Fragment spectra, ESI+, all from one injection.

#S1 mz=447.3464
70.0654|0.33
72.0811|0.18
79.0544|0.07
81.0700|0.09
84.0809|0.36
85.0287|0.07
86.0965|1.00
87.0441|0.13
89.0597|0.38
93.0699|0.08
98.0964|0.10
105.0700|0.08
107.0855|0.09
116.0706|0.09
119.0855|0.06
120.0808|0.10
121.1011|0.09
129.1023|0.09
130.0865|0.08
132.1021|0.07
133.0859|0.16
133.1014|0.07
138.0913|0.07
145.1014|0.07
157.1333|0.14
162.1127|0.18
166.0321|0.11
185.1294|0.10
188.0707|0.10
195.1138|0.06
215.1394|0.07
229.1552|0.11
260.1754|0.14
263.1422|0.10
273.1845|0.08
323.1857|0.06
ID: By mass alone: 162.1127 C7H16NO3+, 157.1333 C8H17N2O+, 145.1014 C11H13+, 138.0913 C8H12NO+, 132.1021 C6H14NO2+, 130.0865 C6H12NO2+, 129.1023 C6H13N2O+, 121.1011 C9H13+, 120.0808 C8H10N+, 119.0855 C9H11+, 116.0706 C5H10NO2+, 107.0855 C8H11+, 105.0700 C8H9+, 98.0964 C6H12N+, 93.0699 C7H9+, 89.0597 C4H9O2+, 87.0441 C4H7O2+, 86.0965 C5H12N+, 85.0287 C4H5O2+, 84.0809 C5H10N+, 81.0700 C6H9+, 79.0544 C6H7+, 72.0811 C4H10N+, 70.0654 C4H8N+. Possible markers: 89.0597 (polyethylene glycol unit), 86.0965 (leucine or isoleucine immonium), 84.0809 (lysine or pipecolate immonium). No formula scored well. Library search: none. RT 188 s.

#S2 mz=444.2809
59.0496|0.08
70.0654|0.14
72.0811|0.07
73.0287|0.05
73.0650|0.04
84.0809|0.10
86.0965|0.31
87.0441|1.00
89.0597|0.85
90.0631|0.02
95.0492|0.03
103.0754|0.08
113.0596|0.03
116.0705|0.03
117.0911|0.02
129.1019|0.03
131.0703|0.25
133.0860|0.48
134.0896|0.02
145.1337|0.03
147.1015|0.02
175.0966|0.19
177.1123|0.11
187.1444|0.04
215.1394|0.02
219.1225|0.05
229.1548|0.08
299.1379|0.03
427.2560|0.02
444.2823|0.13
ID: Ion formula probably C19H42NO10+. Estimated probability 0.56. RT 184 s.
Peak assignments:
444.2823 precursor
219.1225 C10H19O5+
177.1123 C8H17O4+
175.0966 C8H15O4+
131.0703 C6H11O3+
103.0754 C5H11O2+
89.0597 C4H9O2+
87.0441 C4H7O2+
73.0287 C3H5O2+
59.0496 C3H7O+

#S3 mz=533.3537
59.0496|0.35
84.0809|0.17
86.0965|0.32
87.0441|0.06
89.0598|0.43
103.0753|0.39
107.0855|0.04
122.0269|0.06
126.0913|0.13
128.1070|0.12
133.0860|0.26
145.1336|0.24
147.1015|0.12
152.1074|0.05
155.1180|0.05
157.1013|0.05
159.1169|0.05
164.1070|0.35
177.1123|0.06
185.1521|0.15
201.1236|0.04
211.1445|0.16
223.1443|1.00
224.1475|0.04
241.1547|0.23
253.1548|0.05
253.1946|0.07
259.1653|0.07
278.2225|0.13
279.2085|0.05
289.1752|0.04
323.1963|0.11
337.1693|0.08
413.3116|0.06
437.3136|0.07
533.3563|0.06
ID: By mass alone: 164.1070 C10H14NO+, 159.1169 C12H15+, 155.1180 C8H15N2O+, 152.1074 C9H14NO+, 147.1015 C7H15O3+, 145.1336 C7H17N2O+, 128.1070 C7H14NO+, 126.0913 C7H12NO+, 103.0753 C5H11O2+, 89.0598 C4H9O2+, 87.0441 C4H7O2+, 86.0965 C5H12N+, 84.0809 C5H10N+, 59.0496 C3H7O+. Possible markers: 89.0598 (polyethylene glycol unit), 86.0965 (leucine or isoleucine immonium), 84.0809 (lysine or pipecolate immonium). Ranked ion formulas (unconfirmed): C25H49N4O8+, score 0.16. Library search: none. RT 187 s.

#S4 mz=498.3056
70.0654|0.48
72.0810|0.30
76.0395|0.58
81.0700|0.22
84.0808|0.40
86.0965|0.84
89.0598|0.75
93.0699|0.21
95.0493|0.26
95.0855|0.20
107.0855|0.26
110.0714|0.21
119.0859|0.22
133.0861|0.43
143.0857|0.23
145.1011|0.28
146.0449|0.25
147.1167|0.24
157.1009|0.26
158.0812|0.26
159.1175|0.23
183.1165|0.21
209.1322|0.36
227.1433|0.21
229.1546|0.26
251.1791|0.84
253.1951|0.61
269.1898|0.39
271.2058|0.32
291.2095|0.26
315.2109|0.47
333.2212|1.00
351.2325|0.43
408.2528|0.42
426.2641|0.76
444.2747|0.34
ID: Ion formula probably C26H44NO8+. Estimated probability 0.78. RT 188 s.
Peak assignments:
444.2747 C26H38NO5+ (3 H2O lost)
426.2641 C26H36NO4+ (H8O4 lost)
408.2528 C26H34NO3+ (H10O5 lost)
351.2325 C24H31O2+
333.2212 C24H29O+
271.2058 C19H27O+
269.1898 C19H25O+
253.1951 C19H25+
251.1791 C19H23+
227.1433 C16H19O+
209.1322 C16H17+
183.1165 C14H15+
159.1175 C12H15+
158.0812 C7H12NO3+
157.1009 C12H13+
147.1167 C11H15+
146.0449 C5H8NO4+
145.1011 C11H13+
143.0857 C11H11+
119.0859 C9H11+
107.0855 C8H11+
95.0855 C7H11+
95.0493 C6H7O+
93.0699 C7H9+
89.0598 C4H9O2+
86.0965 C5H12N+
84.0808 C5H10N+
81.0700 C6H9+
76.0395 C2H6NO2+
72.0810 C4H10N+
70.0654 C4H8N+

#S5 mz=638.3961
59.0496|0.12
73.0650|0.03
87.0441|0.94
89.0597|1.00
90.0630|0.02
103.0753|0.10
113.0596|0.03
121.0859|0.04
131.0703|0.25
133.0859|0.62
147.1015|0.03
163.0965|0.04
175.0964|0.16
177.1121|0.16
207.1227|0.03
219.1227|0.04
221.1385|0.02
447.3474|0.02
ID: C27H60NO15+; most likely C27H56O15 as [M+NH4]+. No structure assigned. Estimated probability 0.72. RT 185 s.
Peak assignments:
219.1227 C10H19O5+
177.1121 C8H17O4+
175.0964 C8H15O4+
131.0703 C6H11O3+
103.0753 C5H11O2+
89.0597 C4H9O2+
87.0441 C4H7O2+
59.0496 C3H7O+

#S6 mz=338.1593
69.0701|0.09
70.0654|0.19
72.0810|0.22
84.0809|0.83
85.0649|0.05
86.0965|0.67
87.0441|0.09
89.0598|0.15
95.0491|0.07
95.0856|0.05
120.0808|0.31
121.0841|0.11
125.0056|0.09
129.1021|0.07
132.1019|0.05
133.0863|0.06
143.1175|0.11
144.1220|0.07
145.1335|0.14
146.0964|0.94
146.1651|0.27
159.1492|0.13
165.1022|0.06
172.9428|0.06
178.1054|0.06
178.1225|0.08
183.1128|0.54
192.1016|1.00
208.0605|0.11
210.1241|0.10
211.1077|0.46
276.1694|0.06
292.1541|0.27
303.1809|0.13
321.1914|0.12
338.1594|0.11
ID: C17H24NO6+; most likely C17H23NO6 as [M+H]+. No structure assigned. Estimated probability 0.70. RT 184 s.
Peak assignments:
338.1594 precursor
292.1541 C16H22NO4+ (CH2O2 lost)
208.0605 C10H10NO4+
192.1016 C11H14NO2+
178.1225 C11H16NO+
146.0964 C10H12N+
132.1019 C6H14NO2+
120.0808 C8H10N+
95.0856 C7H11+
95.0491 C6H7O+
89.0598 C4H9O2+
87.0441 C4H7O2+
86.0965 C5H12N+
85.0649 C5H9O+
84.0809 C5H10N+
72.0810 C4H10N+
70.0654 C4H8N+
69.0701 C5H9+

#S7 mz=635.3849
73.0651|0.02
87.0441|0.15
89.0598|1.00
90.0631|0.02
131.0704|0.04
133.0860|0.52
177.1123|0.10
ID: [M+H]+ of C28H58O15, probably HO-PEG14-OH, OCCOCCOCCOCCOCCOCCOCCOCCOCCOCCOCCOCCOCCOCCO. Estimated probability 0.83. RT 188 s.
Ranked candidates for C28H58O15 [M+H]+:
HO-PEG14-OH, OCCOCCOCCOCCOCCOCCOCCOCCOCCOCCOCCOCCOCCOCCO, p=0.83
something else, p=0.17
Peak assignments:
177.1123 C8H17O4+
131.0704 C6H11O3+
89.0598 C4H9O2+
87.0441 C4H7O2+

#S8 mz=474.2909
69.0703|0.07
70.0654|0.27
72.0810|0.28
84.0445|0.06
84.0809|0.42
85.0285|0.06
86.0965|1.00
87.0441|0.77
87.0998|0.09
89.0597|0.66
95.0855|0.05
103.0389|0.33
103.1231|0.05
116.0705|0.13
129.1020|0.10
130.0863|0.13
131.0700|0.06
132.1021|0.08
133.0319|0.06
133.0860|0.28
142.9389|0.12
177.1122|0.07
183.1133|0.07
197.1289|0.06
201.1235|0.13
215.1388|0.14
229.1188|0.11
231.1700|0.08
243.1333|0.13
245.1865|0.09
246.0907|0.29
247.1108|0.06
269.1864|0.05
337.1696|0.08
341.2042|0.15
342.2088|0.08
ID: Composition C20H44NO11+; not identified further. A better scan would help confirm this. Estimated probability 0.94. RT 186 s.
Peak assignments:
247.1108 C18H15O+
177.1122 C8H17O4+
131.0700 C6H11O3+
103.0389 C4H7O3+
95.0855 C7H11+
89.0597 C4H9O2+
87.0441 C4H7O2+
85.0285 C4H5O2+
69.0703 C5H9+

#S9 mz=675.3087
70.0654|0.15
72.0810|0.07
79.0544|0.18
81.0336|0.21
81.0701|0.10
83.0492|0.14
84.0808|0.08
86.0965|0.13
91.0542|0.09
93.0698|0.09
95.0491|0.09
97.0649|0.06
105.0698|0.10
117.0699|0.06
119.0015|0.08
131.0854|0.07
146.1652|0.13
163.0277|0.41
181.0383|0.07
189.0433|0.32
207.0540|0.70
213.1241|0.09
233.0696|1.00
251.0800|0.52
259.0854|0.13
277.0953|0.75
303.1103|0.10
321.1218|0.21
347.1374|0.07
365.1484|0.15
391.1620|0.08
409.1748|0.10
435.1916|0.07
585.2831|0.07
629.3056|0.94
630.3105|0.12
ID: Precursor loses CH2O2 to 629.3056. By mass alone: 146.1652 C7H20N3+, 131.0854 C10H11+, 117.0699 C9H9+, 105.0698 C8H9+, 97.0649 C6H9O+, 95.0491 C6H7O+, 93.0698 C7H9+, 91.0542 C7H7+, 86.0965 C5H12N+, 84.0808 C5H10N+, 83.0492 C5H7O+, 81.0701 C6H9+, 81.0336 C5H5O+, 79.0544 C6H7+, 72.0810 C4H10N+, 70.0654 C4H8N+. No formula scored well. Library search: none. RT 183 s.

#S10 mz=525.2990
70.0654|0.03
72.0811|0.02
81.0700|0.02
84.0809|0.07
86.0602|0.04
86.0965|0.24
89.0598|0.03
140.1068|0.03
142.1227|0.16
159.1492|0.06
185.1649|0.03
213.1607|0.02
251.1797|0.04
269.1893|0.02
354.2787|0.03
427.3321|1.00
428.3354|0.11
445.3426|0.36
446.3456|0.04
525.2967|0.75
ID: Precursor loses SO3 to 445.3426. Ranked ion formulas (unconfirmed): C27H45N2O6S+, score 0.71. Under C27H45N2O6S+: main product ions: 445.3426 C27H45N2O3+, 427.3321 C27H43N2O2+, 159.1492 C8H19N2O+, 142.1227 C8H16NO+, 86.0965 C5H12N+, 86.0602 C4H8NO+, 84.0809 C5H10N+. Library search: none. RT 183 s.

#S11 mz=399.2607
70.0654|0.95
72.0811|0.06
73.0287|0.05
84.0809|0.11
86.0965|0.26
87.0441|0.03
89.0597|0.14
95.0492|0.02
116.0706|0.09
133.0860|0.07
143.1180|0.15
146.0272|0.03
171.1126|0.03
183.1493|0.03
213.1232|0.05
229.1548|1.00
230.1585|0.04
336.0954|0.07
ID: Tentatively CCC(C)C(NC(=O)C1CCCN1C(=O)C(NC(=O)C(C)N)C(C)C)C(=O)O or a related isomer (C19H34N4O5, [M+H]+). Estimated probability 0.52. RT 187 s.
Ranked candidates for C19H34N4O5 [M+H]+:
CCC(C)C(NC(=O)C1CCCN1C(=O)C(NC(=O)C(C)N)C(C)C)C(=O)O, p=0.23
CC(C)CC(NC(=O)C1CCCN1C(=O)C(NC(=O)C(C)N)C(C)C)C(=O)O (in silico), p=0.03
something else, p=0.74
Peak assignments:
229.1548 C11H21N2O3+
213.1232 C10H17N2O3+
143.1180 C7H15N2O+
116.0706 C5H10NO2+
86.0965 C5H12N+
84.0809 C5H10N+
73.0287 C3H5O2+
72.0811 C4H10N+
70.0654 C4H8N+

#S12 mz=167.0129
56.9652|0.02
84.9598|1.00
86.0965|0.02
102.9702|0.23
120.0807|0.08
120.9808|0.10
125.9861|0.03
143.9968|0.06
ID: Probably not a sample metabolite as such: calcium adduct ion, CaC5H7N2O2+. Estimated probability 0.86. RT 185 s.

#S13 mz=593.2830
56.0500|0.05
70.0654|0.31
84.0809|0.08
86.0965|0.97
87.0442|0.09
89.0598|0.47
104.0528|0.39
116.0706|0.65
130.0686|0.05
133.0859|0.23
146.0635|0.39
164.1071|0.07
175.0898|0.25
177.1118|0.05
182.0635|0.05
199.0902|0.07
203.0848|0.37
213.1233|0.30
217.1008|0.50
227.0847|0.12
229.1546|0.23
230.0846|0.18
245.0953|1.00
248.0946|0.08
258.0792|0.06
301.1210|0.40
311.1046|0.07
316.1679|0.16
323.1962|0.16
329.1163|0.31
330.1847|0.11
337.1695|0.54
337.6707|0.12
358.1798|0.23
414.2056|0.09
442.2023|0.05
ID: By mass alone: 164.1071 C10H14NO+, 116.0706 C5H10NO2+, 89.0598 C4H9O2+, 87.0442 C4H7O2+, 86.0965 C5H12N+, 84.0809 C5H10N+, 70.0654 C4H8N+, 56.0500 C3H6N+. Possible markers: 89.0598 (polyethylene glycol unit), 86.0965 (leucine or isoleucine immonium), 70.0654 (proline immonium). No formula scored well. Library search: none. RT 187 s.

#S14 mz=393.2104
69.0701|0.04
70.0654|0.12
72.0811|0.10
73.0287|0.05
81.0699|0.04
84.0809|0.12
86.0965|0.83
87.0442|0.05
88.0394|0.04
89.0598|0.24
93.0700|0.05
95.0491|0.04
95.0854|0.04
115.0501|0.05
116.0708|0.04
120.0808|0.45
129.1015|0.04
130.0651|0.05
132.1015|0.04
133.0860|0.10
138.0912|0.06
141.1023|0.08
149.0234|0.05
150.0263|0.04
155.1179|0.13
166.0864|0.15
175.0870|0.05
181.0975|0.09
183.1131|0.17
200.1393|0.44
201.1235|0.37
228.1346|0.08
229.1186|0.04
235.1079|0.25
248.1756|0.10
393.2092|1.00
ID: By mass alone: 155.1179 C8H15N2O+, 141.1023 C7H13N2O+, 138.0912 C8H12NO+, 130.0651 C9H8N+, 120.0808 C8H10N+, 115.0501 C4H7N2O2+, 93.0700 C7H9+, 89.0598 C4H9O2+, 88.0394 C3H6NO2+, 87.0442 C4H7O2+, 86.0965 C5H12N+, 84.0809 C5H10N+, 73.0287 C3H5O2+, 72.0811 C4H10N+, 70.0654 C4H8N+. Possible markers: 120.0808 (phenylalanine immonium), 89.0598 (polyethylene glycol unit), 86.0965 (leucine or isoleucine immonium). No formula scored well. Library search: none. RT 186 s.

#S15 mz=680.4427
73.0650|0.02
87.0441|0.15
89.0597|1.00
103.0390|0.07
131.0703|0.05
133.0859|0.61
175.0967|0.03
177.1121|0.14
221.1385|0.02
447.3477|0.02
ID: C30H66NO15+; most likely C30H62O15 as [M+NH4]+. No structure assigned. Estimated probability 0.87. RT 188 s.
Ranked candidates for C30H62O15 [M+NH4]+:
CCOCCOCCOCCOCCOCCOCCOCCOCCOCCOCCOCCOCCOCCOCCO, p=0.43
OCCOCCOCCOCCOCCOCCOCCCCOCCOCCOCCOCCOCCOCCOCCO, p=0.17
something else, p=0.40
Peak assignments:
177.1121 C8H17O4+
131.0703 C6H11O3+
103.0390 C4H7O3+
89.0597 C4H9O2+
87.0441 C4H7O2+

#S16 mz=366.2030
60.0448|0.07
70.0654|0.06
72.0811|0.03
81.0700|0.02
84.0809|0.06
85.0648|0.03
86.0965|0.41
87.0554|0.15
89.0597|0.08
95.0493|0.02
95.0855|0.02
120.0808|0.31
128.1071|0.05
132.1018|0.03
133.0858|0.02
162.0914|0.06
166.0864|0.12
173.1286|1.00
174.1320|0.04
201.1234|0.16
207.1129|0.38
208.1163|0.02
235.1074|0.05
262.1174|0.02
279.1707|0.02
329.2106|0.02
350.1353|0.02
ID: Tentatively Ser-Leu-Phe, CC(C)CC(NC(=O)C(N)CO)C(=O)NC(Cc1ccccc1)C(=O)O or a related isomer (C18H27N3O5, [M+H]+). Estimated probability 0.52. RT 186 s.
Ranked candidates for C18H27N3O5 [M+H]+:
Ser-Leu-Phe, CC(C)CC(NC(=O)C(N)CO)C(=O)NC(Cc1ccccc1)C(=O)O, p=0.26
Ser-Ile-Phe, CCC(C)C(NC(=O)C(N)CO)C(=O)NC(Cc1ccccc1)C(=O)O, p=0.07
something else, p=0.67
Peak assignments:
235.1074 C12H15N2O3+
207.1129 C11H15N2O2+
201.1234 C9H17N2O3+
173.1286 C8H17N2O2+
166.0864 C9H12NO2+
162.0914 C10H12NO+
128.1071 C7H14NO+
120.0808 C8H10N+
87.0554 C3H7N2O+
86.0965 C5H12N+
84.0809 C5H10N+
70.0654 C4H8N+
60.0448 C2H6NO+

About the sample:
Source: Homo sapiens
Mass spectrometer: Q Exactive
Study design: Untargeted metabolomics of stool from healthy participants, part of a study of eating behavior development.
Sample: material: stool; clinical group: healthy; method: C18 RP-UHPLC, Q Exactive, positive mode; extract: ethanol-water (9:1)
Study: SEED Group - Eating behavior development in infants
